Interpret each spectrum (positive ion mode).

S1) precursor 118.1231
strong (>30%): 58.0657 [C3H8N+ (loss of C3H8O)] 72.9371 44.0500 [C2H6N+ (loss of C4H10O)] 72.0809 [C4H10N+ (loss of C2H6O)] 59.0735 45.0339 [C2H5O+ (loss of C4H11N)] 71.9297 100.1122 [C6H14N+ (loss of H2O)]
medium (5-30%): 74.0962 [C4H12N+ (loss of C2H4O)] 55.9345 118.1228 [precursor] 89.9391 46.0655 [C2H8N+ (loss of C4H8O)] 67.9345
weak (<5%): 90.0908 [C4H12NO+ (loss of C2H4)] 73.9379 42.0347 70.0648 44.9921 59.9290 53.9397 85.9407
Assignment: Likely N,N-Diethylethanolamine, CCN(CC)CCO (C6H15NO, [M+H]+). Class: Organonitrogen compounds. Confidence 0.84.
Possible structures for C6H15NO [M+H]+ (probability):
N,N-Diethylethanolamine, CCN(CC)CCO (0.84)
not listed (0.16)

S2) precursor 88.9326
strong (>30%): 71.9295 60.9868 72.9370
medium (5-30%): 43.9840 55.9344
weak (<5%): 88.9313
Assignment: Likely inorganic or metal-containing ion. Confidence 0.80.

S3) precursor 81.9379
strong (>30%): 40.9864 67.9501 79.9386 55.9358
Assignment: Likely inorganic or metal-containing ion. Confidence 0.80.

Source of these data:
Species: Homo sapiens
Instrument: 6545 Q-TOF LC/MS
This injection: dose: 30 uL injection
Dataset: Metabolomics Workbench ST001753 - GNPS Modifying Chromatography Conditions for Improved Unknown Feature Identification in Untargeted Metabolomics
